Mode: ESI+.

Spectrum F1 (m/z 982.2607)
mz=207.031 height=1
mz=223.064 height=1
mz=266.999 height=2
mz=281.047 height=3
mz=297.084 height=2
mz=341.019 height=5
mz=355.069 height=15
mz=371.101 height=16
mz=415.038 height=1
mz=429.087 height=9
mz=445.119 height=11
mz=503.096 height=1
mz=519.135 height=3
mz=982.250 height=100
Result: Likely siloxane background ion. Observed at 499 s.

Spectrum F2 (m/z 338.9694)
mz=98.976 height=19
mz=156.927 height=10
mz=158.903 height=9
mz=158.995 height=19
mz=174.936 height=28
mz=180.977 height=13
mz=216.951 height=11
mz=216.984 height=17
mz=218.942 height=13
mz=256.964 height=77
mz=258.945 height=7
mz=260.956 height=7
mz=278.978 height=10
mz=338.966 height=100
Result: Likely inorganic or metal-containing ion. Observed at 1087 s.

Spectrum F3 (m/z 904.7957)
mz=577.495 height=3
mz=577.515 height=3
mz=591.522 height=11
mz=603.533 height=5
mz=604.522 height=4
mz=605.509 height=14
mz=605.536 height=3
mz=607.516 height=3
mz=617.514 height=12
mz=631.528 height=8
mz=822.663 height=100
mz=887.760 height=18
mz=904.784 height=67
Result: Tentative composition C56H106NO7+. This ion alone may not settle the call. Observed at 582 s.

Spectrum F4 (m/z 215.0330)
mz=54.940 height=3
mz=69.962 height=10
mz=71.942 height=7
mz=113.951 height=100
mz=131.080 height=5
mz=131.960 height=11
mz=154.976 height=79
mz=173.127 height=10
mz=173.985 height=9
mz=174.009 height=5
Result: Likely inorganic or metal-containing ion. Observed at 896 s.

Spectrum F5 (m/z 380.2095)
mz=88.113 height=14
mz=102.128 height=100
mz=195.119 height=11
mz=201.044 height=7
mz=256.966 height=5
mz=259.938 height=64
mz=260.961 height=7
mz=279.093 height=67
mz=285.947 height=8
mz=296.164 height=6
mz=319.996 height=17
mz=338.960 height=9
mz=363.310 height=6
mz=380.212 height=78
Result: Low-mass fragments fit 102.128 C6H16N+, 88.113 C5H14N+. Observed at 880 s.

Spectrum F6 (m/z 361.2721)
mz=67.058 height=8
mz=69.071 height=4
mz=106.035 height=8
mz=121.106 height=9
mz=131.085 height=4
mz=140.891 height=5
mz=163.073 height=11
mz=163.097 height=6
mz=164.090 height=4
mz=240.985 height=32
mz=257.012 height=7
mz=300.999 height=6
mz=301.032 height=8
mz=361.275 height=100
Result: Low-mass fragments fit 131.085 C10H11+. Observed at 484 s.

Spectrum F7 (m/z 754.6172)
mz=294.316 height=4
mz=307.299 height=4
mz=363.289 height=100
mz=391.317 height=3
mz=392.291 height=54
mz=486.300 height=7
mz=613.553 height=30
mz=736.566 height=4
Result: Ranked ion formulas (unconfirmed): C44H84NO8+ 0.77. Top candidate: [M+H]+ of C44H83NO8. If C44H84NO8+: main product ions: 613.553 C41H73O3+, 363.289 C23H39O3+. Observed at 450 s.

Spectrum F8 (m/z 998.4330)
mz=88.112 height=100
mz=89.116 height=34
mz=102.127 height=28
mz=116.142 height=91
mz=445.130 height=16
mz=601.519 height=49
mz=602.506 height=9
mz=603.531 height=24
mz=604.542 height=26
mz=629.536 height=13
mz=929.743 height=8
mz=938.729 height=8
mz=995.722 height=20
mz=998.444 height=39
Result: Low-mass fragments fit 102.127 C6H16N+, 88.112 C5H14N+. Observed at 631 s.

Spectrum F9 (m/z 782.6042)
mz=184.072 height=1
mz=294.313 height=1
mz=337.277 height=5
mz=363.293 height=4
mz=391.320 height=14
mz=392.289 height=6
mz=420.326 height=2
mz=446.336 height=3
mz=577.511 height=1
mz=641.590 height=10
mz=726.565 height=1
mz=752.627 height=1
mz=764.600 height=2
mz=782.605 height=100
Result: Composition C45H85NO7P+; not identified further. Class: Glycerophospholipids. A better scan would help confirm this. Observed at 475 s.
Fragment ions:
- 782.605 C45H85NO7P+ (precursor)
- 446.336 C24H49NO4P+
- 420.326 C29H42NO+
- 392.289 C24H40O4+•
- 391.320 C25H43O3+
- 337.277 C24H35N+•
- 294.313 C20H40N+
- 184.072 C5H15NO4P+

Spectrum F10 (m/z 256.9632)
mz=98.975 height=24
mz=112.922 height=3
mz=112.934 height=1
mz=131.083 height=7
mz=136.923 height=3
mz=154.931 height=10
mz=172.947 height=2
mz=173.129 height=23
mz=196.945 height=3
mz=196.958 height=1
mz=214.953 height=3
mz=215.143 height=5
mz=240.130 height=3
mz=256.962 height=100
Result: Likely inorganic or metal-containing ion. Observed at 1068 s.

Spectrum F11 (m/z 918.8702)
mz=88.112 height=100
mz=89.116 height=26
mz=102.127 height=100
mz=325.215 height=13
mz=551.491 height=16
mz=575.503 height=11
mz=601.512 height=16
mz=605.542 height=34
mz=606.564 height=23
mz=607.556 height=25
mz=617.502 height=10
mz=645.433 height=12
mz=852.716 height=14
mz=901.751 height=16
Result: Low-mass fragments fit 102.127 C6H16N+, 88.112 C5H14N+. Observed at 615 s.

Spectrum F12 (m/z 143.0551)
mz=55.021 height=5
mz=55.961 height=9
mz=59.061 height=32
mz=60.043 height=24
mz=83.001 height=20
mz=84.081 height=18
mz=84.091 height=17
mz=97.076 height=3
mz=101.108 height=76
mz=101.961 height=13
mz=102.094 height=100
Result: Low-mass fragments fit 59.061 C2H7N2+. Observed at 1093 s.

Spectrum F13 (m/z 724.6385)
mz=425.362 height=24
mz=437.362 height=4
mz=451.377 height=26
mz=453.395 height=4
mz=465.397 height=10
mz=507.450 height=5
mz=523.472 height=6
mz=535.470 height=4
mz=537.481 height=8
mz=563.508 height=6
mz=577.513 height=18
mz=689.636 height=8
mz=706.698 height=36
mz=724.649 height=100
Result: Tentative composition C44H86NO6+. A better scan would help confirm this. Observed at 565 s.

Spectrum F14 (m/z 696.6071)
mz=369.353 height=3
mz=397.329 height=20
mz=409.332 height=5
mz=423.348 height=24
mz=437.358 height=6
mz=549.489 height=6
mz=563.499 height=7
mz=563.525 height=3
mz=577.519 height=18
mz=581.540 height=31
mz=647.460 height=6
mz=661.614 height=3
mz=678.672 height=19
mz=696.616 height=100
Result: Tentative composition C42H82NO6+. Class: Glycerolipids. Observed at 544 s.
Fragment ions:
- 696.616 C42H82NO6+ (precursor)
- 577.519 C37H69O4+
- 549.489 C35H65O4+
- 423.348 C26H47O4+
- 409.332 C25H45O4+
- 397.329 C24H45O4+
- 369.353 C27H45+

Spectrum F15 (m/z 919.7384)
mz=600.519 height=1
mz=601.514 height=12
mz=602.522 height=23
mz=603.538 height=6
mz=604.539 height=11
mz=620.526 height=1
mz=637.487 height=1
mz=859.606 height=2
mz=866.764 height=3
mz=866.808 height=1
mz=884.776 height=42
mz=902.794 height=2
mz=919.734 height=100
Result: Composition C57H100NaO7+; not identified further. This ion alone may not settle the call. Observed at 570 s.

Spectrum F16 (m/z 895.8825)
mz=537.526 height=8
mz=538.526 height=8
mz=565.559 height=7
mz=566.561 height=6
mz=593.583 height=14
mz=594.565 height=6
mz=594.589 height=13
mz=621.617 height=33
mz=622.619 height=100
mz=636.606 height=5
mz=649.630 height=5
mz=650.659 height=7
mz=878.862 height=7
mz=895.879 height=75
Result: Tentative composition C57H116NO5+. What was isolated is the M+1 isotope of that ion. Observed at 708 s.

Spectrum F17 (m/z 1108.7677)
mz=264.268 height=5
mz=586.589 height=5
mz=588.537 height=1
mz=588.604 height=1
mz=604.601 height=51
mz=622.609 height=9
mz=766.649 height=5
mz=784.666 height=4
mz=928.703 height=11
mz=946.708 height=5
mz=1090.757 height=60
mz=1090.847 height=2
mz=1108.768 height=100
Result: Ion C58H110NO18+, likely [M+H]+ of C58H109NO18; structure open. Class: Sphingolipids. Observed at 448 s.
Fragment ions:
- 1108.768 C58H110NO18+ (precursor)
- 1090.757 C58H108NO17+
- 784.666 C46H90NO8+
- 622.609 C40H80NO3+
- 264.268 C18H34N+
Chance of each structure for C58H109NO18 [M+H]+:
- CCCCCCCCCCCCCC=CC(O)C(COC1OC(COC2OC(CO)C(OC3OC(CO)C(O)C(O)C3O)C(O)C2O)C(O)C(O)C1O)NC(=O)CCCCCCCCCCCCCCCCCCCCC (0.14)
- CCCCCCCCCCCCCC=CC(O)C(COC1OC(CO)C(OC2OC(CO)C(OC3OC(CO)C(O)C(O)C3O)C(O)C2O)C(O)C1O)NC(=O)CCCCCCCCCCCCCCCCCCCCC (0.09)
- CCCCCCCCCCCCCCCCCCCCCCCCCCCCCCCCCC=CC(O)C(COC1OC(CO)C(OC2OC(CO)C(OC3OC(CO)C(O)C(O)C3O)C(O)C2O)C(O)C1O)NC(C)=O (0.05)
- iGb3Cer d18:1/22:0, CCCCCCCCCCCCCC=CC(O)C(COC1OC(CO)C(OC2OC(CO)C(O)C(OC3OC(CO)C(O)C(O)C3O)C2O)C(O)C1O)NC(=O)CCCCCCCCCCCCCCCCCCCCC (0.04)
- something else (0.68)

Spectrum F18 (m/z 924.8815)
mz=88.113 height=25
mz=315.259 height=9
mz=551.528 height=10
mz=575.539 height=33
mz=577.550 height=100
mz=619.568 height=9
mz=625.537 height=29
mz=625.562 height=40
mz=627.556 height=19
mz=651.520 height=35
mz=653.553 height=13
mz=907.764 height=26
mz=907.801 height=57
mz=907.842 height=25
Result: Tentative composition C58H116NO6+. What was isolated is the M+2 isotope of that ion. Observed at 650 s.

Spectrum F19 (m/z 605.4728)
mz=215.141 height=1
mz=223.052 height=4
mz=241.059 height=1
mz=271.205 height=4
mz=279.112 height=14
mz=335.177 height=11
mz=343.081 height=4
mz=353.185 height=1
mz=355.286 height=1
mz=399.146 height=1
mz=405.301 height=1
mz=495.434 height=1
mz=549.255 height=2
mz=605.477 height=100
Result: Composition C35H66NaO6+; not identified further. This ion alone may not settle the call. Observed at 470 s.

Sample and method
Species named by the depositors: Homo sapiens
Title: Metabolomics Workbench ST000708 - GNPS - Metabolic effects of weight reduction of very low energy diet vs dietary counseling
Tags: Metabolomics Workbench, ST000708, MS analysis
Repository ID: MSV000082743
